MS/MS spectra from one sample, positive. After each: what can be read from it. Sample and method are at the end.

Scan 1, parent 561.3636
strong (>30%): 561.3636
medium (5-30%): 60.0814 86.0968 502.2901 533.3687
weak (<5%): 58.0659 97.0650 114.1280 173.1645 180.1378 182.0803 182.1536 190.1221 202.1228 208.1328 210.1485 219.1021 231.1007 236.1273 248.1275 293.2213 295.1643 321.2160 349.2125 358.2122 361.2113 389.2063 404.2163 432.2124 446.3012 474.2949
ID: Tentative composition C30H49N4O6+. (p = 0.73). Retention 4.9 min.
Peak formulas, by exact mass: m/z 561.3636 C30H49N4O6+ (precursor); m/z 533.3687 C29H49N4O5+ loss of CO; m/z 502.2901 C27H40N3O6+ loss of C3H9N; m/z 474.2949 C26H40N3O5+ loss of C4H9NO; m/z 432.2124 C22H30N3O6+; m/z 404.2163 C21H30N3O5+; m/z 389.2063 C21H29N2O5+; m/z 361.2113 C20H29N2O4+; m/z 358.2122 C20H28N3O3+; m/z 295.1643 C15H23N2O4+; m/z 248.1275 C14H18NO3+; m/z 236.1273 C13H18NO3+; m/z 210.1485 C12H20NO2+; m/z 208.1328 C12H18NO2+; m/z 182.1536 C11H20NO+; m/z 182.0803 C9H12NO3+; m/z 173.1645 C9H21N2O+; m/z 97.0650 C6H9O+; m/z 86.0968 C5H12N+; m/z 60.0814 C3H10N+

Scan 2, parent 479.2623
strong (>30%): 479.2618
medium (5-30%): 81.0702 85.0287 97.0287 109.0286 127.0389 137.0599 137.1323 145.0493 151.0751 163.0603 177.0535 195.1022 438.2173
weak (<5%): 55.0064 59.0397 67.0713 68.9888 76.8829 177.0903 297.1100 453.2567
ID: Small ions: 137.1323 C10H17+, 127.0389 C6H7O3+, 109.0286 C6H5O2+, 97.0287 C5H5O2+, 85.0287 C4H5O2+, 81.0702 C6H9+. No formula scored well. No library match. Retention 4.9 min.

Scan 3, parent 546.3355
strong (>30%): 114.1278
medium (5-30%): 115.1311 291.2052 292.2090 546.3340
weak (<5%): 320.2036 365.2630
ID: Small ions: 114.1278 C7H16N+. Candidate ion formulas, none certain: C30H48N3O4S+, score 0.17. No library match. Retention 4.9 min.

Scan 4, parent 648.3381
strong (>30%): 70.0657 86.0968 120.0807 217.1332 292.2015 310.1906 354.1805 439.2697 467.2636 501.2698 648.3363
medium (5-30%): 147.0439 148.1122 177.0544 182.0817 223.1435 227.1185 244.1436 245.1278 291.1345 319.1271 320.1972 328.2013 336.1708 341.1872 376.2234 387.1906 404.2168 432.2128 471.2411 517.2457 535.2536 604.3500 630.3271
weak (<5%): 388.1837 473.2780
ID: Tentative composition C35H46N5O7+. (p = 0.84). Retention 5.0 min.
Peak formulas, by exact mass: m/z 648.3363 C35H46N5O7+ (precursor); m/z 630.3271 C35H44N5O6+ loss of H2O; m/z 604.3500 C34H46N5O5+ loss of CO2; m/z 535.2536 C29H35N4O6+; m/z 501.2698 C26H37N4O6+; m/z 467.2636 C26H35N4O4+; m/z 432.2128 C22H30N3O6+; m/z 404.2168 C21H30N3O5+; m/z 388.1837 C15H26N5O7+; m/z 387.1906 C21H27N2O5+; m/z 376.2234 C20H30N3O4+; m/z 354.1805 C20H24N3O3+; m/z 341.1872 C20H25N2O3+; m/z 336.1708 C20H22N3O2+; m/z 328.2013 C19H26N3O2+; m/z 320.1972 C17H26N3O3+; m/z 310.1906 C19H24N3O+; m/z 292.2015 C16H26N3O2+; m/z 291.1345 C15H19N2O4+; m/z 245.1278 C14H17N2O2+; m/z 244.1436 C14H18N3O+; m/z 227.1185 C14H15N2O+; m/z 223.1435 C12H19N2O2+; m/z 217.1332 C13H17N2O+; m/z 182.0817 C9H12NO3+; m/z 177.0544 C10H9O3+; m/z 148.1122 C10H14N+; m/z 147.0439 C9H7O2+; m/z 120.0807 C8H10N+; m/z 86.0968 C5H12N+; m/z 70.0657 C4H8N+

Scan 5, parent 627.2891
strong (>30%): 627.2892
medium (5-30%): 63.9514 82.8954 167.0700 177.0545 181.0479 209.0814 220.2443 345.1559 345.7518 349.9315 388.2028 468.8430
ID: Tentative composition C27H47O16+. A better scan would help confirm this. Retention 5.0 min.

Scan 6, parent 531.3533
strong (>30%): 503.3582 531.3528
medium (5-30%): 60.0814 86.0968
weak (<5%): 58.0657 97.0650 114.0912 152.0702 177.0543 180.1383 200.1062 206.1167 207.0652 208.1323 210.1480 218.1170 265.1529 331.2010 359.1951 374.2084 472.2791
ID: Neutral losses: CO to 503.3582, C3H9N to 472.2791. Small ions: 97.0650 C6H9O+, 86.0968 C5H12N+, 60.0814 C3H10N+. Often a marker: 86.0968 (leucine or isoleucine immonium); isomers are possible. Candidate ion formulas, none certain: C29H47N4O5+, score 0.11. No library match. Retention 5.1 min.

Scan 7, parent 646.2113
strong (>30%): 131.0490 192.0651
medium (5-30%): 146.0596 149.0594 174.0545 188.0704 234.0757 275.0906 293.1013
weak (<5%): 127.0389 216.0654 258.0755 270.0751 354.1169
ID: Tentative composition C29H37NNaO14+. Another ion of the same compound would help confirm this. (p = 0.80). Retention 5.1 min.
Peak formulas, by exact mass: m/z 293.1013 C15H17O6+; m/z 275.0906 C15H15O5+; m/z 234.0757 C12H12NO4+; m/z 192.0651 C10H10NO3+; m/z 188.0704 C11H10NO2+; m/z 174.0545 C10H8NO2+; m/z 149.0594 C9H9O2+; m/z 146.0596 C9H8NO+; m/z 131.0490 C9H7O+

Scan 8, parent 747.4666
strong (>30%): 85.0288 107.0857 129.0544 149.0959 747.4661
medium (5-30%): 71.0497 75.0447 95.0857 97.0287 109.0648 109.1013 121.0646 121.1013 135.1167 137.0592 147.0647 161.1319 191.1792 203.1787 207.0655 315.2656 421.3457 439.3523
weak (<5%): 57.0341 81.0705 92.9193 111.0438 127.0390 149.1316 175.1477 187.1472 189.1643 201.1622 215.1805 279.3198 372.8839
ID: Likely formula C42H66O11 ([M+H]+, ion C42H67O11+). (p = 0.79). Retention 5.1 min.
Peak formulas, by exact mass: m/z 747.4661 C42H67O11+ (precursor); m/z 421.3457 C30H45O+; m/z 207.0655 C11H11O4+; m/z 203.1787 C15H23+; m/z 191.1792 C14H23+; m/z 189.1643 C14H21+; m/z 187.1472 C14H19+; m/z 175.1477 C13H19+; m/z 161.1319 C12H17+; m/z 149.1316 C11H17+; m/z 149.0959 C10H13O+; m/z 147.0647 C6H11O4+; m/z 137.0592 C8H9O2+; m/z 135.1167 C10H15+; m/z 129.0544 C6H9O3+; m/z 121.1013 C9H13+; m/z 121.0646 C8H9O+; m/z 111.0438 C6H7O2+; m/z 109.1013 C8H13+; m/z 109.0648 C7H9O+; m/z 107.0857 C8H11+; m/z 97.0287 C5H5O2+; m/z 95.0857 C7H11+; m/z 85.0288 C4H5O2+; m/z 81.0705 C6H9+; m/z 75.0447 C3H7O2+; m/z 71.0497 C4H7O+; m/z 57.0341 C3H5O+

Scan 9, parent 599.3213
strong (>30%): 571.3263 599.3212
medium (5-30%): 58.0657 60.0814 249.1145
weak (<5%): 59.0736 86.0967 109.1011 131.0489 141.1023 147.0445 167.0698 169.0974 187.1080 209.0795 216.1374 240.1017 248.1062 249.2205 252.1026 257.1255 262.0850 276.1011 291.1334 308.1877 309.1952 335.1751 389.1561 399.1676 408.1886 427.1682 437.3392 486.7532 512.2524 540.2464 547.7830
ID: Neutral losses: CO to 571.3263, C3H9N to 540.2464. Small ions: 141.1023 C7H13N2O+, 86.0967 C5H12N+, 60.0814 C3H10N+, 58.0657 C3H8N+. No formula scored well. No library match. Retention 5.3 min.

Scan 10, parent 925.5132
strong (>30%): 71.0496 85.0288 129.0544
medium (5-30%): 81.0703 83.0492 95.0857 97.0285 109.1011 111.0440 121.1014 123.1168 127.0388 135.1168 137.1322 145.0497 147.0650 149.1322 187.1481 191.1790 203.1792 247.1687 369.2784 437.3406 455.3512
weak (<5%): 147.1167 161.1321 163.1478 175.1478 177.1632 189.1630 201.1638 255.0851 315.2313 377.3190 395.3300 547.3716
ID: Tentative composition C48H77O17+. (p = 0.77). Retention 5.3 min.
Peak formulas, by exact mass: m/z 455.3512 C30H47O3+; m/z 437.3406 C30H45O2+; m/z 395.3300 C28H43O+; m/z 377.3190 C28H41+; m/z 369.2784 C25H37O2+; m/z 315.2313 C21H31O2+; m/z 255.0851 C12H15O6+; m/z 247.1687 C16H23O2+; m/z 203.1792 C15H23+; m/z 201.1638 C15H21+; m/z 191.1790 C14H23+; m/z 189.1630 C14H21+; m/z 187.1481 C14H19+; m/z 177.1632 C13H21+; m/z 175.1478 C13H19+; m/z 163.1478 C12H19+; m/z 161.1321 C12H17+; m/z 149.1322 C11H17+; m/z 147.1167 C11H15+; m/z 147.0650 C6H11O4+; m/z 145.0497 C6H9O4+; m/z 137.1322 C10H17+; m/z 135.1168 C10H15+; m/z 129.0544 C6H9O3+; m/z 127.0388 C6H7O3+; m/z 123.1168 C9H15+; m/z 121.1014 C9H13+; m/z 111.0440 C6H7O2+; m/z 109.1011 C8H13+; m/z 97.0285 C5H5O2+; m/z 95.0857 C7H11+; m/z 85.0288 C4H5O2+; m/z 83.0492 C5H7O+; m/z 81.0703 C6H9+; m/z 71.0496 C4H7O+

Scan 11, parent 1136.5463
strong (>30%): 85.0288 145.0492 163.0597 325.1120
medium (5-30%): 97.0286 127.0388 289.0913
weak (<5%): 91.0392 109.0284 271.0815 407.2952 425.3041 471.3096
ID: Likely formula C53H82O25 ([M+NH4]+, ion C53H86NO25+). (p = 0.78). Retention 5.4 min.
Peak formulas, by exact mass: m/z 325.1120 C12H21O10+; m/z 289.0913 C12H17O8+; m/z 163.0597 C6H11O5+; m/z 145.0492 C6H9O4+; m/z 127.0388 C6H7O3+; m/z 97.0286 C5H5O2+; m/z 91.0392 C3H7O3+; m/z 85.0288 C4H5O2+

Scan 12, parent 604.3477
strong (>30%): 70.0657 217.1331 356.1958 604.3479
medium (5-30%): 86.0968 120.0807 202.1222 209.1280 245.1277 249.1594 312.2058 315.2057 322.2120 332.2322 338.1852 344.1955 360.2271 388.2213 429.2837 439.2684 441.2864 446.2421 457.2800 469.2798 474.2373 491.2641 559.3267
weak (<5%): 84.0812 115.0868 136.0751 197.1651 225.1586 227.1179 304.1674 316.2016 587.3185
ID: Likely formula C34H45N5O5 ([M+H]+, ion C34H46N5O5+). (p = 0.81). Retention 5.4 min.
Peak formulas, by exact mass: m/z 604.3479 C34H46N5O5+ (precursor); m/z 559.3267 C33H43N4O4+ loss of CH3NO; m/z 491.2641 C28H35N4O4+; m/z 474.2373 C28H32N3O4+; m/z 469.2798 C26H37N4O4+; m/z 457.2800 C25H37N4O4+; m/z 446.2421 C27H32N3O3+; m/z 441.2864 C25H37N4O3+; m/z 439.2684 C25H35N4O3+; m/z 429.2837 C24H37N4O3+; m/z 388.2213 C21H30N3O4+; m/z 360.2271 C20H30N3O3+; m/z 356.1958 C20H26N3O3+; m/z 344.1955 C19H26N3O3+; m/z 338.1852 C20H24N3O2+; m/z 332.2322 C19H30N3O2+; m/z 322.2120 C17H28N3O3+; m/z 315.2057 C19H27N2O2+; m/z 312.2058 C19H26N3O+; m/z 249.1594 C14H21N2O2+; m/z 245.1277 C14H17N2O2+; m/z 217.1331 C13H17N2O+; m/z 209.1280 C11H17N2O2+; m/z 202.1222 C13H16NO+; m/z 197.1651 C11H21N2O+; m/z 120.0807 C8H10N+; m/z 115.0868 C5H11N2O+; m/z 86.0968 C5H12N+; m/z 84.0812 C5H10N+; m/z 70.0657 C4H8N+
Chance of each structure for C34H45N5O5 [M+H]+: CCC(C)C1NC(=O)C(NC(=O)C2CCCN2C(=O)C(N)Cc2ccccc2)C(C(C)C)Oc2ccc(cc2)C=CNC1=O (in silico) 0.05; CC(C)CC1NC(=O)C(NC(=O)C2CCCN2C(=O)C(N)Cc2ccccc2)C(C(C)C)Oc2ccc(cc2)C=CNC1=O (in silico) 0.05; something else 0.90

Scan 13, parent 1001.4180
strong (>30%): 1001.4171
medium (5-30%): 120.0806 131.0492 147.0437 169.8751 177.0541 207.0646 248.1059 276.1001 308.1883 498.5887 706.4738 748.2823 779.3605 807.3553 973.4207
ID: Neutral losses: CO to 973.4207. Small ions: 120.0806 C8H10N+. Often a marker: 120.0806 (phenylalanine immonium); isomers are possible. No formula scored well. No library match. Retention 5.4 min.

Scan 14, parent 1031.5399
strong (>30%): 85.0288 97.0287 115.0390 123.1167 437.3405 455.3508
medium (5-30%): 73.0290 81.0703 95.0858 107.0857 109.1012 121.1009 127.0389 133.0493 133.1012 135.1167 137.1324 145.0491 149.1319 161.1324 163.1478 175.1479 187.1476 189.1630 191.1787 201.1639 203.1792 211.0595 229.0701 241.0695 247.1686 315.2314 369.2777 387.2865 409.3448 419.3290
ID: Tentatively Hovenoside G, CC(C)=CC1CC(C)(O)C2C3CCC4C5(C)CCC(OC6OCC(O)C(OC7OC(CO)C(O)C(O)C7OC7OCC(O)C(O)C7O)C6OC6OCC(O)C(O)C6O)C(C)(C)C5CCC4(C)C34COC2(C4)O1 or a related isomer (C51H82O21, [M+H]+). (p = 0.52). Retention 5.4 min.
Peak formulas, by exact mass: m/z 455.3508 C30H47O3+; m/z 437.3405 C30H45O2+; m/z 419.3290 C30H43O+; m/z 409.3448 C29H45O+; m/z 369.2777 C25H37O2+; m/z 315.2314 C21H31O2+; m/z 247.1686 C16H23O2+; m/z 241.0695 C11H13O6+; m/z 229.0701 C10H13O6+; m/z 211.0595 C10H11O5+; m/z 203.1792 C15H23+; m/z 201.1639 C15H21+; m/z 191.1787 C14H23+; m/z 189.1630 C14H21+; m/z 187.1476 C14H19+; m/z 175.1479 C13H19+; m/z 163.1478 C12H19+; m/z 161.1324 C12H17+; m/z 149.1319 C11H17+; m/z 145.0491 C6H9O4+; m/z 137.1324 C10H17+; m/z 135.1167 C10H15+; m/z 133.1012 C10H13+; m/z 133.0493 C5H9O4+; m/z 127.0389 C6H7O3+; m/z 123.1167 C9H15+; m/z 121.1009 C9H13+; m/z 115.0390 C5H7O3+; m/z 109.1012 C8H13+; m/z 107.0857 C8H11+; m/z 97.0287 C5H5O2+; m/z 95.0858 C7H11+; m/z 85.0288 C4H5O2+; m/z 81.0703 C6H9+; m/z 73.0290 C3H5O2+

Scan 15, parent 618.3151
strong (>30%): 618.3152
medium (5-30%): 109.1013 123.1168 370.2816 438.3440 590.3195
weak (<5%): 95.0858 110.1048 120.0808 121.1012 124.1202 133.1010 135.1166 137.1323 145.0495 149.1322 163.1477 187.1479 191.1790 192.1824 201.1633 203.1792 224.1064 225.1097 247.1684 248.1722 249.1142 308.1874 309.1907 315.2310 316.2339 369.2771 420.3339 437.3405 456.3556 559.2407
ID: Tentative composition C38H41N4O4+. What was isolated is the M+1 isotope of that ion. (p = 0.68). Retention 5.6 min.

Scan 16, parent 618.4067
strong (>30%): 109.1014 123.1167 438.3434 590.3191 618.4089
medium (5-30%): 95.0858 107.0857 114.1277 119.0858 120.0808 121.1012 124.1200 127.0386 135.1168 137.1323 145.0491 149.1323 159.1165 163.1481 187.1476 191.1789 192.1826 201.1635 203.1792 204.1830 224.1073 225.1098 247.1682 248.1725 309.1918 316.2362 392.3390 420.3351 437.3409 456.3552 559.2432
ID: Neutral losses: C6H10O5 to 456.3552, C6H12O6 to 438.3434. Small ions: 163.1481 C12H19+, 159.1165 C12H15+, 149.1323 C11H17+, 137.1323 C10H17+, 135.1168 C10H15+, 123.1167 C9H15+, 121.1012 C9H13+, 120.0808 C8H10N+, 119.0858 C9H11+, 114.1277 C7H16N+, 109.1014 C8H13+, 107.0857 C8H11+, 95.0858 C7H11+. No formula scored well. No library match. Retention 5.7 min.

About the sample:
Sample origin: Ceanothus americanus
Acquired on: Orbitrap Fusion
Material: flower
Setting: botanical garden, adult live plants
Project: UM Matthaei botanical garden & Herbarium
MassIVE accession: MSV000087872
